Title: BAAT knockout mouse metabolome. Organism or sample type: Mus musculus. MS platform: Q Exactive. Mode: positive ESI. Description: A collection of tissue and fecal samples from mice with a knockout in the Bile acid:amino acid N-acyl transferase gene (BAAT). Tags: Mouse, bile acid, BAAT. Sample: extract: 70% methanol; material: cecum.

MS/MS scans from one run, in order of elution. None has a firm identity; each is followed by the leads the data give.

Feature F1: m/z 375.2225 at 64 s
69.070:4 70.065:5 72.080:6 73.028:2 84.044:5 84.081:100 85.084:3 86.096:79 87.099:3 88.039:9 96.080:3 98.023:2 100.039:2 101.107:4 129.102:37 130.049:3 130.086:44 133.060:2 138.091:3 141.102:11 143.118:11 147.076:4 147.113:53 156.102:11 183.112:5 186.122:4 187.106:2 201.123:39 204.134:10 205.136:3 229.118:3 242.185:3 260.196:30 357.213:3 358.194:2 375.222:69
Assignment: [M+H]+ of C16H30N4O6; a weak lead is aspartylisoleucyllysine, CCC(C)C(NC(=O)C(N)CC(=O)O)C(=O)NC(CCCCN)C(=O)O or something close to it. Confidence 0.52.
Assigned peaks: 375.222 = precursor | 260.196 = C12H26N3O3+ | 204.134 = C8H18N3O3+ | 201.123 = C9H17N2O3+ | 183.112 = C9H15N2O2+ | 156.102 = C8H14NO2+ | 147.113 = C6H15N2O2+ | 143.118 = C7H15N2O+ | 141.102 = C7H13N2O+ | 130.086 = C6H12NO2+ | 129.102 = C6H13N2O+ | 88.039 = C3H6NO2+ | 86.096 = C5H12N+ | 84.081 = C5H10N+ | 84.044 = C4H6NO+ | 72.080 = C4H10N+ | 70.065 = C4H8N+ | 69.070 = C5H9+
Possible structures for C16H30N4O6 [M+H]+ (probability): aspartylleucyllysine, CC(C)CC(NC(=O)C(N)CC(=O)O)C(=O)NC(CCCCN)C(=O)O: 0.10 | aspartylisoleucyllysine, CCC(C)C(NC(=O)C(N)CC(=O)O)C(=O)NC(CCCCN)C(=O)O: 0.09 | none of these: 0.81

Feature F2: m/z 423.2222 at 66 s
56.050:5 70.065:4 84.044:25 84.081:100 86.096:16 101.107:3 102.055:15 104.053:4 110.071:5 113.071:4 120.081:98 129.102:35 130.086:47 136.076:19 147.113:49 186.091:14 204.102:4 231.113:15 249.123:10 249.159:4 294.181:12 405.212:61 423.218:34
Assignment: [M+H]+ of C20H30N4O6; probably glutamylphenylalanyllysine, NCCCCC(NC(=O)C(Cc1ccccc1)NC(=O)C(N)CCC(=O)O)C(=O)O or a near isomer. Likely class: Polypeptides. Confidence 0.71.
Assigned peaks: 423.218 = precursor | 405.212 = C20H29N4O5+ | 294.181 = C15H24N3O3+ | 249.159 = C14H21N2O2+ | 249.123 = C13H17N2O3+ | 231.113 = C13H15N2O2+ | 186.091 = C12H12NO+ | 147.113 = C6H15N2O2+ | 136.076 = C8H10NO+ | 130.086 = C6H12NO2+ | 129.102 = C6H13N2O+ | 120.081 = C8H10N+ | 113.071 = C5H9N2O+ | 110.071 = C5H8N3+ | 102.055 = C4H8NO2+ | 86.096 = C5H12N+ | 84.081 = C5H10N+ | 84.044 = C4H6NO+ | 70.065 = C4H8N+ | 56.050 = C3H6N+
Possible structures for C20H30N4O6 [M+H]+ (probability): glutamylphenylalanyllysine, NCCCCC(NC(=O)C(Cc1ccccc1)NC(=O)C(N)CCC(=O)O)C(=O)O: 0.71 | none of these: 0.29

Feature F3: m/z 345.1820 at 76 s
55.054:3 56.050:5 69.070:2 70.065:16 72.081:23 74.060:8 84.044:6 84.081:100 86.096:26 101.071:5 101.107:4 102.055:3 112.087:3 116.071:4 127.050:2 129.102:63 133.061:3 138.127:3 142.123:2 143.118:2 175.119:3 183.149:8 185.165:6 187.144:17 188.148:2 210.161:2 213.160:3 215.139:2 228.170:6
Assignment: Low-mass fragments fit 129.102 C6H13N2O+, 86.096 C5H12N+, 84.081 C5H10N+, 84.044 C4H6NO+, 74.060 C3H8NO+, 72.081 C4H10N+, 70.065 C4H8N+. Possible markers: 86.096 (leucine or isoleucine immonium), 84.081 (lysine or pipecolate immonium), 70.065 (proline immonium).

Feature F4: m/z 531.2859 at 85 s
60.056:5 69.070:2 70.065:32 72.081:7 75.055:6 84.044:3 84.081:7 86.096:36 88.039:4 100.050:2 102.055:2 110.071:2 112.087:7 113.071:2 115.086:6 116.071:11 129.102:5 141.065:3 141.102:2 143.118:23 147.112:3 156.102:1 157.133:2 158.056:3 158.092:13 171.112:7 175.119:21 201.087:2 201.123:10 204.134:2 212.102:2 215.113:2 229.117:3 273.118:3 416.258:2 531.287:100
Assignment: Low-mass fragments fit 171.112 C8H15N2O2+, 158.092 C6H12N3O2+, 147.112 C6H15N2O2+, 143.118 C7H15N2O+, 141.102 C7H13N2O+, 141.065 C6H9N2O2+, 129.102 C6H13N2O+, 116.071 C5H10NO2+, 115.086 C5H11N2O+, 113.071 C5H9N2O+, 112.087 C5H10N3+, 110.071 C5H8N3+, 102.055 C4H8NO2+, 88.039 C3H6NO2+, 86.096 C5H12N+, 84.081 C5H10N+, 84.044 C4H6NO+, 75.055 C2H7N2O+, 72.081 C4H10N+, 70.065 C4H8N+, 69.070 C5H9+. Possible markers: 86.096 (leucine or isoleucine immonium), 84.081 (lysine or pipecolate immonium), 70.065 (proline immonium).

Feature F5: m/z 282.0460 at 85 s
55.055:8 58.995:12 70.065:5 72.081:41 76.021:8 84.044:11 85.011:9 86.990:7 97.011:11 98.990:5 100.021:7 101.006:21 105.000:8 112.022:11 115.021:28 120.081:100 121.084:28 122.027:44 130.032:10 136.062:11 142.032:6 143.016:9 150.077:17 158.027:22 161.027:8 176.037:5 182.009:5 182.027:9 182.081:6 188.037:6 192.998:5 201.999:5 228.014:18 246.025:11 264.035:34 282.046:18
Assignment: Best ion formula, uncertain: C9H16NO5S2+. Likely class: Carboxylic acids and derivatives. Confidence 0.69.
Assigned peaks: 282.046 = precursor | 264.035 = C9H14NO4S2+ | 246.025 = C9H12NO3S2+ | 228.014 = C9H10NO2S2+ | 201.999 = C7H8NO2S2+ | 192.998 = C6H9O3S2+ | 188.037 = C7H10NO3S+ | 182.081 = C9H12NO3+ | 182.027 = C8H8NO2S+ | 182.009 = C8H8NS2+ | 176.037 = C6H10NO3S+ | 161.027 = C6H9O3S+ | 158.027 = C6H8NO2S+ | 143.016 = C6H7O2S+ | 142.032 = C6H8NOS+ | 130.032 = C5H8NOS+ | 122.027 = C3H8NO2S+ | 120.081 = C8H10N+ | 115.021 = C5H7OS+ | 112.022 = C5H6NS+ | 105.000 = C3H5O2S+ | 101.006 = C4H5OS+ | 100.021 = C4H6NS+ | 98.990 = C4H3OS+ | 97.011 = C5H5S+ | 86.990 = C3H3OS+ | 85.011 = C4H5S+ | 84.044 = C4H6NO+ | 76.021 = C2H6NS+ | 72.081 = C4H10N+ | 70.065 = C4H8N+ | 58.995 = C2H3S+ | 55.055 = C4H7+

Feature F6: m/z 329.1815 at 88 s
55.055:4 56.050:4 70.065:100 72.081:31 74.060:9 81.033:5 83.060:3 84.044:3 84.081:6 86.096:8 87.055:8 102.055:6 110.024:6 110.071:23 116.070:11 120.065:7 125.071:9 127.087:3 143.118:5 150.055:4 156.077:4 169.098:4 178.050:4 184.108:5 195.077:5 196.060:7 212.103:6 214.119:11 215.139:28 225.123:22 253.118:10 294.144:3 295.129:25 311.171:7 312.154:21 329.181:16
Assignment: [M+H]+ of C14H24N4O5; a weak lead is Asn-Pro-Val, CC(C)C(NC(=O)C1CCCN1C(=O)C(N)CC(N)=O)C(=O)O or something close to it. Confidence 0.69.
Assigned peaks: 329.181 = precursor | 312.154 = C14H22N3O5+ | 311.171 = C14H23N4O4+ | 253.118 = C12H17N2O4+ | 225.123 = C11H17N2O3+ | 215.139 = C10H19N2O3+ | 214.119 = C9H16N3O3+ | 212.103 = C9H14N3O3+ | 196.060 = C9H10NO4+ | 195.077 = C9H11N2O3+ | 184.108 = C8H14N3O2+ | 178.050 = C9H8NO3+ | 156.077 = C6H10N3O2+ | 143.118 = C7H15N2O+ | 125.071 = C6H9N2O+ | 120.065 = C4H10NO3+ | 116.070 = C5H10NO2+ | 110.071 = C5H8N3+ | 110.024 = C5H4NO2+ | 102.055 = C4H8NO2+ | 87.055 = C3H7N2O+ | 86.096 = C5H12N+ | 84.081 = C5H10N+ | 81.033 = C5H5O+ | 74.060 = C3H8NO+ | 72.081 = C4H10N+ | 70.065 = C4H8N+ | 55.055 = C4H7+
Possible structures for C14H24N4O5 [M+H]+ (probability): Asn-Pro-Val, CC(C)C(NC(=O)C1CCCN1C(=O)C(N)CC(N)=O)C(=O)O: 0.69 | none of these: 0.31

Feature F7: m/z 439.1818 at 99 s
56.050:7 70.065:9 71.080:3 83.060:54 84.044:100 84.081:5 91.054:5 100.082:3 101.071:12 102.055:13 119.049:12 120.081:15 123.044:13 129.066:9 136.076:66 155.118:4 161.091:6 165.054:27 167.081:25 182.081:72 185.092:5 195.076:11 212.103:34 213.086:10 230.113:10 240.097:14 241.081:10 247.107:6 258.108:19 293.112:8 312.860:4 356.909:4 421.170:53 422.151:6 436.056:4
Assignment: [M+H]+ of C19H26N4O8; a weak lead is Gln-Glu-Tyr, NC(=O)CCC(N)C(=O)NC(CCC(=O)O)C(=O)NC(Cc1ccc(O)cc1)C(=O)O or something close to it. Confidence 0.52.
Assigned peaks: 421.170 = C19H25N4O7+ | 293.112 = C14H17N2O5+ | 258.108 = C10H16N3O5+ | 247.107 = C13H15N2O3+ | 241.081 = C10H13N2O5+ | 240.097 = C10H14N3O4+ | 230.113 = C9H16N3O4+ | 213.086 = C9H13N2O4+ | 212.103 = C9H14N3O3+ | 195.076 = C9H11N2O3+ | 185.092 = C8H13N2O3+ | 182.081 = C9H12NO3+ | 167.081 = C8H11N2O2+ | 165.054 = C9H9O3+ | 161.091 = C6H13N2O3+ | 136.076 = C8H10NO+ | 129.066 = C5H9N2O2+ | 123.044 = C7H7O2+ | 120.081 = C8H10N+ | 119.049 = C8H7O+ | 102.055 = C4H8NO2+ | 101.071 = C4H9N2O+ | 91.054 = C7H7+ | 84.081 = C5H10N+ | 84.044 = C4H6NO+ | 83.060 = C4H7N2+ | 70.065 = C4H8N+ | 56.050 = C3H6N+
Possible structures for C19H26N4O8 [M+H]+ (probability): Gln-Glu-Tyr, NC(=O)CCC(N)C(=O)NC(CCC(=O)O)C(=O)NC(Cc1ccc(O)cc1)C(=O)O: 0.41 | Glu-Gln-Tyr, NC(=O)CCC(NC(=O)C(N)CCC(=O)O)C(=O)NC(Cc1ccc(O)cc1)C(=O)O: 0.15 | none of these: 0.44

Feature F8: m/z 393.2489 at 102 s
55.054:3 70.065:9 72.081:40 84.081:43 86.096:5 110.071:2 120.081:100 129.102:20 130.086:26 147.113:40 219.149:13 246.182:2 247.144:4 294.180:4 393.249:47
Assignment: [M+H]+ of C20H32N4O4; a weak lead is valylphenylalanyllysine, CC(C)C(N)C(=O)NC(Cc1ccccc1)C(=O)NC(CCCCN)C(=O)O or something close to it. Likely class: Polypeptides. Confidence 0.69.
Assigned peaks: 393.249 = precursor | 247.144 = C14H19N2O2+ | 219.149 = C13H19N2O+ | 147.113 = C6H15N2O2+ | 130.086 = C6H12NO2+ | 129.102 = C6H13N2O+ | 120.081 = C8H10N+ | 86.096 = C5H12N+ | 84.081 = C5H10N+ | 72.081 = C4H10N+ | 70.065 = C4H8N+
Possible structures for C20H32N4O4 [M+H]+ (probability): valylphenylalanyllysine, CC(C)C(N)C(=O)NC(Cc1ccccc1)C(=O)NC(CCCCN)C(=O)O: 0.69 | none of these: 0.31

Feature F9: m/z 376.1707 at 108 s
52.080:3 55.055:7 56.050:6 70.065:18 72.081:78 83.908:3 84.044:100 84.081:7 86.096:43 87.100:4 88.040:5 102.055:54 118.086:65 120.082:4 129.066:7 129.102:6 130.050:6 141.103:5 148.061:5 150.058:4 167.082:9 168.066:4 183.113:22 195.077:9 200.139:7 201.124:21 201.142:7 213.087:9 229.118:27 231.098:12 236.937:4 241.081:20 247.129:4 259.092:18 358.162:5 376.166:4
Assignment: [M+H]+ of C15H25N3O8; a weak lead is Glu-Glu-Val, CC(C)C(NC(=O)C(CCC(=O)O)NC(=O)C(N)CCC(=O)O)C(=O)O or something close to it. Likely class: Polypeptides. Confidence 0.57.
Assigned peaks: 259.092 = C10H15N2O6+ | 247.129 = C10H19N2O5+ | 241.081 = C10H13N2O5+ | 231.098 = C9H15N2O5+ | 229.118 = C10H17N2O4+ | 213.087 = C9H13N2O4+ | 201.124 = C9H17N2O3+ | 200.139 = C9H18N3O2+ | 195.077 = C9H11N2O3+ | 183.113 = C9H15N2O2+ | 167.082 = C8H11N2O2+ | 148.061 = C5H10NO4+ | 141.103 = C7H13N2O+ | 130.050 = C5H8NO3+ | 129.102 = C6H13N2O+ | 129.066 = C5H9N2O2+ | 118.086 = C5H12NO2+ | 102.055 = C4H8NO2+ | 88.040 = C3H6NO2+ | 86.096 = C5H12N+ | 84.081 = C5H10N+ | 84.044 = C4H6NO+ | 72.081 = C4H10N+ | 70.065 = C4H8N+ | 56.050 = C3H6N+ | 55.055 = C4H7+
Possible structures for C15H25N3O8 [M+H]+ (probability): Glu-Glu-Val, CC(C)C(NC(=O)C(CCC(=O)O)NC(=O)C(N)CCC(=O)O)C(=O)O: 0.57 | none of these: 0.43

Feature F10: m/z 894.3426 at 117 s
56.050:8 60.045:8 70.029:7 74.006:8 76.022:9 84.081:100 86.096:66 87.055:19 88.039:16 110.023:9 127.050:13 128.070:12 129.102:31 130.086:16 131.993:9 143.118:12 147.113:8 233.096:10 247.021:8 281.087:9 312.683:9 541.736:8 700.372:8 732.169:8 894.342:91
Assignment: Low-mass fragments fit 147.113 C6H15N2O2+, 143.118 C7H15N2O+, 130.086 C6H12NO2+, 129.102 C6H13N2O+, 128.070 C6H10NO2+, 127.050 C5H7N2O2+, 110.023 C5H4NO2+, 88.039 C3H6NO2+, 87.055 C3H7N2O+, 86.096 C5H12N+, 84.081 C5H10N+, 70.029 C3H4NO+, 60.045 C2H6NO+, 56.050 C3H6N+. Possible markers: 86.096 (leucine or isoleucine immonium), 84.081 (lysine or pipecolate immonium).

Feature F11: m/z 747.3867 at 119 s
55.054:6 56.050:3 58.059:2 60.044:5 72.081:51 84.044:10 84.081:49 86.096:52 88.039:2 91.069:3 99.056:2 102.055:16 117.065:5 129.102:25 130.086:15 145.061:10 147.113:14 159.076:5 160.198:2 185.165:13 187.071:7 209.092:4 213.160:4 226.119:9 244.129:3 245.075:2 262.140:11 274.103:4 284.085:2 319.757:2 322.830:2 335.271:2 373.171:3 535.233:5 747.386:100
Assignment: [M+H]+ of C31H54N8O13; a weak lead is CC(C)CC(NC(=O)C(N)C(C)C)C(=O)NC(CO)C(=O)NCC(=O)NC(CCC(=O)O)C(=O)NC(CC(=O)O)C(=O)NC(CCCCN)C(=O)O or something close to it. Confidence 0.52.
Assigned peaks: 747.386 = precursor | 274.103 = C10H16N3O6+ | 262.140 = C10H20N3O5+ | 244.129 = C10H18N3O4+ | 226.119 = C10H16N3O3+ | 213.160 = C11H21N2O2+ | 209.092 = C10H13N2O3+ | 187.071 = C7H11N2O4+ | 185.165 = C10H21N2O+ | 159.076 = C6H11N2O3+ | 147.113 = C6H15N2O2+ | 145.061 = C5H9N2O3+ | 130.086 = C6H12NO2+ | 129.102 = C6H13N2O+ | 117.065 = C4H9N2O2+ | 102.055 = C4H8NO2+ | 88.039 = C3H6NO2+ | 86.096 = C5H12N+ | 84.081 = C5H10N+ | 84.044 = C4H6NO+ | 72.081 = C4H10N+ | 60.044 = C2H6NO+ | 56.050 = C3H6N+ | 55.054 = C4H7+
Possible structures for C31H54N8O13 [M+H]+ (probability): CC(C)CC(NC(=O)C(N)C(C)C)C(=O)NC(CO)C(=O)NCC(=O)NC(CCC(=O)O)C(=O)NC(CC(=O)O)C(=O)NC(CCCCN)C(=O)O: 0.33 | none of these: 0.67

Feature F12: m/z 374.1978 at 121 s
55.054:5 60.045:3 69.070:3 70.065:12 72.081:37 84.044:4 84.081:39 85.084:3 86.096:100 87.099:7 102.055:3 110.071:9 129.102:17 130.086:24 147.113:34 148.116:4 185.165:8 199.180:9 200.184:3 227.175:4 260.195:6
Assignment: Low-mass fragments fit 147.113 C6H15N2O2+, 130.086 C6H12NO2+, 129.102 C6H13N2O+, 110.071 C5H8N3+, 86.096 C5H12N+, 84.081 C5H10N+, 72.081 C4H10N+, 70.065 C4H8N+, 55.054 C4H7+. Possible markers: 86.096 (leucine or isoleucine immonium), 84.081 (lysine or pipecolate immonium).

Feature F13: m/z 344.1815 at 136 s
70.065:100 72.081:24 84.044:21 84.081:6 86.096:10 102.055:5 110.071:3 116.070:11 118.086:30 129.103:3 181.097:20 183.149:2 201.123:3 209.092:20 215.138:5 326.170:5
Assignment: [M+H]+ of C15H25N3O6; a weak lead is Glu-Val-Pro, CC(C)C(NC(=O)C(N)CCC(=O)O)C(=O)N1CCCC1C(=O)O or something close to it. Confidence 0.50.
Assigned peaks: 326.170 = C15H24N3O5+ | 215.138 = C10H19N2O3+ | 209.092 = C10H13N2O3+ | 181.097 = C9H13N2O2+ | 118.086 = C5H12NO2+ | 116.070 = C5H10NO2+ | 102.055 = C4H8NO2+ | 86.096 = C5H12N+ | 84.081 = C5H10N+ | 84.044 = C4H6NO+ | 72.081 = C4H10N+ | 70.065 = C4H8N+
Possible structures for C15H25N3O6 [M+H]+ (probability): Glu-Pro-Val, CC(C)C(NC(=O)C1CCCN1C(=O)C(N)CCC(=O)O)C(=O)O: 0.25 | Glu-Val-Pro, CC(C)C(NC(=O)C(N)CCC(=O)O)C(=O)N1CCCC1C(=O)O: 0.12 | none of these: 0.63

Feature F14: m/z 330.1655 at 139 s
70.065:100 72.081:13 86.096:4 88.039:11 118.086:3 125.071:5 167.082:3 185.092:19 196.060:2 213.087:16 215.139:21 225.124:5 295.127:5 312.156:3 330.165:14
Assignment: [M+H]+ of C14H23N3O6; a weak lead is Asp-Pro-Val, CC(C)C(NC(=O)C1CCCN1C(=O)C(N)CC(=O)O)C(=O)O or something close to it. Likely class: Carboxylic acids and derivatives. Confidence 0.68.
Assigned peaks: 330.165 = precursor | 295.127 = C14H19N2O5+ | 225.124 = C11H17N2O3+ | 215.139 = C10H19N2O3+ | 213.087 = C9H13N2O4+ | 185.092 = C8H13N2O3+ | 125.071 = C6H9N2O+ | 88.039 = C3H6NO2+ | 72.081 = C4H10N+ | 70.065 = C4H8N+
Possible structures for C14H23N3O6 [M+H]+ (probability): Asp-Pro-Val, CC(C)C(NC(=O)C1CCCN1C(=O)C(N)CC(=O)O)C(=O)O: 0.68 | none of these: 0.32

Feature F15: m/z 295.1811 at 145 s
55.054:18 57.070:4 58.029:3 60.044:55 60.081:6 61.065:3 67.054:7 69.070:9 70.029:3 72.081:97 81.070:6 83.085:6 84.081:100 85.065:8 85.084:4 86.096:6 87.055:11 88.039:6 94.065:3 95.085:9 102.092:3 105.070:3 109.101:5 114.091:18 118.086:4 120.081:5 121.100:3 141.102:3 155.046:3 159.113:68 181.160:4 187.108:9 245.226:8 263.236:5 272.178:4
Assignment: Low-mass fragments fit 159.113 C7H15N2O2+, 120.081 C8H10N+, 114.091 C6H12NO+, 95.085 C7H11+, 88.039 C3H6NO2+, 87.055 C3H7N2O+, 86.096 C5H12N+, 85.065 C5H9O+, 84.081 C5H10N+, 83.085 C6H11+, 81.070 C6H9+, 72.081 C4H10N+, 69.070 C5H9+, 67.054 C5H7+, 60.081 C3H10N+, 60.044 C2H6NO+, 55.054 C4H7+. Possible markers: 84.081 (lysine or pipecolate immonium).

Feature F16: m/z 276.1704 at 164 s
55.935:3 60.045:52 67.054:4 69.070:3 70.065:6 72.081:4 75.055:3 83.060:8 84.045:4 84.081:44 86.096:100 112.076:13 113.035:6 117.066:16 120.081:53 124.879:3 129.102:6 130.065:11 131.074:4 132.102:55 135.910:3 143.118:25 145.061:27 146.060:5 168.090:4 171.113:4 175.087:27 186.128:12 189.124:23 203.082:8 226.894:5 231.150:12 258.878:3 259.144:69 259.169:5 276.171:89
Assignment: Ion formula C15H22N3O2+; adduct and structure open. Likely class: Carboxylic acids and derivatives. A better scan would help confirm this. Confidence 0.93.
Assigned peaks: 276.171 = precursor | 259.144 = C15H19N2O2+ | 231.150 = C14H19N2O+ | 186.128 = C13H16N+ | 175.087 = C10H11N2O+ | 171.113 = C8H15N2O2+ | 146.060 = C9H8NO+ | 143.118 = C7H15N2O+ | 132.102 = C6H14NO2+ | 130.065 = C9H8N+ | 129.102 = C6H13N2O+ | 120.081 = C8H10N+ | 117.066 = C4H9N2O2+ | 113.035 = C4H5N2O2+ | 112.076 = C6H10NO+ | 86.096 = C5H12N+ | 84.081 = C5H10N+ | 84.045 = C4H6NO+ | 83.060 = C4H7N2+ | 70.065 = C4H8N+ | 60.045 = C2H6NO+
Possible structures for C15H21N3O2 [M+H]+ (probability): 3-(4-aminobutyl)-6-benzylpiperazine-2,5-dione, NCCCCC1NC(=O)C(Cc2ccccc2)NC1=O: 0.33 | none of these: 0.67
